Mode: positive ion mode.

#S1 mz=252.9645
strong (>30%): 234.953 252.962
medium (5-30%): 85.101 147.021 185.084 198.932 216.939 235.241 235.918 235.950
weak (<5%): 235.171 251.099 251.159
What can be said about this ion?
Reads as inorganic or metal-containing ion. Confidence 0.80. Eluted at 1.1 min.

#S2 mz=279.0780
strong (>30%): 233.067 251.080 [C15H11N2O2+] 279.078 [C16H11N2O3+ (precursor)]
medium (5-30%): 95.089 101.064 116.072 145.020 185.094 187.106 189.040 191.054 207.052 209.068 213.921 219.050 219.114 229.002 234.074 237.068 [C14H9N2O2+] 250.940 252.085 269.056
Best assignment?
Best ion formula, uncertain: C16H11N2O3+. A better scan would help confirm this. Confidence 0.74. Eluted at 0.9 min.

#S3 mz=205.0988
strong (>30%): 188.072 [C11H10NO2+] 205.097 [C11H13N2O2+ (precursor)]
medium (5-30%): 146.062 154.073 159.093 [C10H11N2+ tryptophan immonium] 189.075
weak (<5%): 170.060 [C11H8NO+] 177.084 195.101
What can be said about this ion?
[M+H]+ of C11H12N2O2, probably Tryptophan, NC(Cc1c[nH]c2ccccc12)C(=O)O. Class: Indoles and derivatives. Confidence 0.81. Eluted at 1.0 min.
Chance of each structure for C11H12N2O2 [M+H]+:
  0.81 Tryptophan, NC(Cc1c[nH]c2ccccc12)C(=O)O
  0.19 none of these

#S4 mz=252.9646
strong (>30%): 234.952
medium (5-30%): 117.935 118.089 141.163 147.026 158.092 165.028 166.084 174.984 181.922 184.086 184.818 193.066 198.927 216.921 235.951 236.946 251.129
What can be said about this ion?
Reads as inorganic or metal-containing ion. A better scan would help confirm this. Confidence 0.73. Eluted at 1.0 min.

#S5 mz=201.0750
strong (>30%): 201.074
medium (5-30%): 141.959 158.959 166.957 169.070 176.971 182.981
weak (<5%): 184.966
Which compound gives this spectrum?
Reads as inorganic or metal-containing ion. A better scan would help confirm this. Confidence 0.78. Eluted at 1.2 min.

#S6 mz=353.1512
strong (>30%): 219.055 237.066 [C14H9N2O2+] 307.144 [C19H19N2O2+]
medium (5-30%): 173.047 189.044 191.059 [C13H7N2+] 209.069 238.067 308.144 353.148 [C20H21N2O4+ (precursor)]
Annotation?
Best ion formula, uncertain: C20H21N2O4+. Confidence 0.71. Eluted at 0.9 min.

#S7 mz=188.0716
strong (>30%): 188.070 [C11H10NO2+ (precursor)]
medium (5-30%): 127.078 134.941 144.080 [C10H10N+] 146.061 [C9H8NO+] 163.948 171.142
Which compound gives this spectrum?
Best ion formula, uncertain: C11H10NO2+. Confidence 0.66. Eluted at 1.0 min.

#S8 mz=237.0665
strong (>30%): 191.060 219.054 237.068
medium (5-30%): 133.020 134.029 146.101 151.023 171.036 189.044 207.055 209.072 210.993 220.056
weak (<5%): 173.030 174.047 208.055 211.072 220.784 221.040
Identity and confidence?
Reads as metal adduct ion. Confidence 0.63. Eluted at 0.9 min.

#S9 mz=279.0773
strong (>30%): 251.081 [C15H11N2O2+] 279.075 [C16H11N2O3+ (precursor)]
medium (5-30%): 101.060 136.075 145.019 157.084 163.027 165.985 177.099 189.042 198.931 207.053 [C13H7N2O+] 209.029 219.053 221.089 224.043 225.062 233.069 [C15H9N2O+] 237.063 [C14H9N2O2+] 242.110 252.130 260.915
Best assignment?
Best ion formula, uncertain: C16H11N2O3+. A better scan would help confirm this. Confidence 0.74. Eluted at 0.9 min.

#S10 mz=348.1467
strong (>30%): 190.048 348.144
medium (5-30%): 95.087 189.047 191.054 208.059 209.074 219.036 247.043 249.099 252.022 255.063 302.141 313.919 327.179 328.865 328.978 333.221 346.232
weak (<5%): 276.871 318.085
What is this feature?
Losses from the precursor: CH2O2 to 302.141. Low-mass fragments fit 95.087 C7H11+. Eluted at 1.0 min.

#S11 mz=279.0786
strong (>30%): 251.082 [C15H11N2O2+] 279.076 [C16H11N2O3+ (precursor)]
medium (5-30%): 116.072 136.076 145.075 163.029 181.039 189.046 207.054 [C13H7N2O+] 209.070 [C13H9N2O+] 213.085 231.046 233.068 [C15H9N2O+] 234.071 237.068 [C14H9N2O2+] 248.000 277.216
weak (<5%): 86.097 145.034 190.102 234.109 260.179
Which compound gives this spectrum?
Best ion formula, uncertain: C16H11N2O3+. A better scan would help confirm this. Confidence 0.71. Eluted at 0.9 min.

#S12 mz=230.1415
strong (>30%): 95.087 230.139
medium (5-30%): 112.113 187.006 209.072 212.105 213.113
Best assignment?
Losses from the precursor: NH3 to 213.113. Low-mass fragments fit 112.113 C7H14N+, 95.087 C7H11+. Ranked ion formulas (unconfirmed): C11H20NO4+ (73% of fragment height). Eluted at 1.0 min.

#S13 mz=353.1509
strong (>30%): 219.054 237.065 [C14H9N2O2+] 307.145 [C19H19N2O2+]
medium (5-30%): 158.116 173.050 191.059 [C13H7N2+] 209.069 [C13H9N2O+] 238.069 353.152 [C20H21N2O4+ (precursor)]
weak (<5%): 220.055 273.064 [C17H9N2O2+] 308.147
What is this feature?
Best ion formula, uncertain: C20H21N2O4+. Confidence 0.71. Eluted at 0.8 min.

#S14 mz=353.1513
strong (>30%): 219.055 237.066 [C14H9N2O2+] 307.140
medium (5-30%): 158.119 173.051 189.045 191.058 209.071 [C13H9N2O+] 238.066 353.150 [C20H21N2O4+ (precursor)]
weak (<5%): 220.053
Which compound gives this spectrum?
Best ion formula, uncertain: C20H21N2O4+. A better scan would help confirm this. Confidence 0.70. Eluted at 0.8 min.

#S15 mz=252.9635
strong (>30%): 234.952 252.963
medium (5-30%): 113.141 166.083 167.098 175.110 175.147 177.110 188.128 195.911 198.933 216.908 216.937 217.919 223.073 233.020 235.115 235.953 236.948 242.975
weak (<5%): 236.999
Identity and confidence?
Reads as inorganic or metal-containing ion. A better scan would help confirm this. Confidence 0.77. Eluted at 1.2 min.

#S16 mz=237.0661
strong (>30%): 209.071 [C13H9N2O+] 219.055 237.065 [C14H9N2O2+ (precursor)]
medium (5-30%): 151.027 173.048 189.046 191.060 [C13H7N2+] 207.055 [C13H7N2O+]
weak (<5%): 132.091 133.019 154.073 171.035 192.069 220.056 221.054
What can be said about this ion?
Likely formula C14H8N2O2 ([M+H]+, ion C14H9N2O2+). A better scan would help confirm this. Confidence 0.85. Eluted at 0.9 min.
Chance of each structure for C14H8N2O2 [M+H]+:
  0.22 O=c1[nH]c2cc3c4c(cccc4c2[nH]c1=O)C=C3
  0.09 O=c1ccc2nc(O)cc3c4ccccc4n1c23
  0.07 O=c1cccc(C#CC#Cc2cccc(=O)[nH]2)[nH]1
  0.62 none of these

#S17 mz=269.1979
strong (>30%): 117.092 [C6H13O2+] 135.102 [C6H15O3+]
medium (5-30%): 89.057 95.080 136.114 163.097 195.120 197.133 233.070 234.953 237.038 246.040 250.948 251.018 252.956
weak (<5%): 118.899
Annotation?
Composition C12H29O6+; not identified further. A better scan would help confirm this. Confidence 0.97. Eluted at 1.0 min.

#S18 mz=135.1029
strong (>30%): 117.091 [C6H13O2+] 135.103 [C6H15O3+ (precursor)]
medium (5-30%): 113.964
Which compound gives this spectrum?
Likely formula C6H14O3 ([M+H]+, ion C6H15O3+). Confidence 0.79. Eluted at 0.9 min.

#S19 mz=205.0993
strong (>30%): 188.071 [C11H10NO2+]
medium (5-30%): 146.061 [C9H8NO+] 189.074 205.097 [C11H13N2O2+ (precursor)]
Annotation?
[M+H]+ of C11H12N2O2, probably Tryptophan, NC(Cc1c[nH]c2ccccc12)C(=O)O. Class: Indoles and derivatives. Confidence 0.82. Eluted at 1.1 min.
Chance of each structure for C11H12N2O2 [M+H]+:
  0.82 Tryptophan, NC(Cc1c[nH]c2ccccc12)C(=O)O
  0.18 none of these

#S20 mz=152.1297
strong (>30%): 135.101 [C6H15O3+]
medium (5-30%): 97.008 99.070 106.994 117.067 117.091 [C6H13O2+] 118.085
weak (<5%): 109.110
Annotation?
Likely formula C6H14O3 ([M+NH4]+, ion C6H18NO3+). A better scan would help confirm this. Confidence 0.87. Eluted at 1.1 min.
Chance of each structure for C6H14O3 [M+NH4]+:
  0.11 1,1'-oxydi-2-propanol, CC(O)COCC(C)O
  0.09 2-(2-Ethoxyethoxy)ethanol, CCOCCOCCO
  0.80 none of these

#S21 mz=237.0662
strong (>30%): 219.055 237.063 [C14H9N2O2+ (precursor)]
medium (5-30%): 151.029 191.059 [C13H7N2+] 209.069 [C13H9N2O+] 210.999 220.060 225.068
weak (<5%): 109.900 115.009 130.979 131.000 133.016 171.032 173.047 185.080 207.047 227.084
What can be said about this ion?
Likely formula C14H8N2O2 ([M+H]+, ion C14H9N2O2+). A better scan would help confirm this. Confidence 0.83. Eluted at 0.8 min.
Chance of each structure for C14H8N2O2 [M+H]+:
  0.22 O=c1[nH]c2cc3c4c(cccc4c2[nH]c1=O)C=C3
  0.09 O=c1ccc2nc(O)cc3c4ccccc4n1c23
  0.07 O=c1cccc(C#CC#Cc2cccc(=O)[nH]2)[nH]1
  0.62 none of these

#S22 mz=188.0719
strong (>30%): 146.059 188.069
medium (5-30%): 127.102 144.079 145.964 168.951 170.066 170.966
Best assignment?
Best ion formula, uncertain: C11H10NO2+. Eluted at 1.1 min.

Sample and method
Species: Homo sapiens
Mass spectrometer: maXis
This injection: material: facial skin swab; clinical group: healthy; method: C18 reverse phase, ESI positive, maXis; extract: ethanol-water 1:1
Dataset: Shiseido skin samples
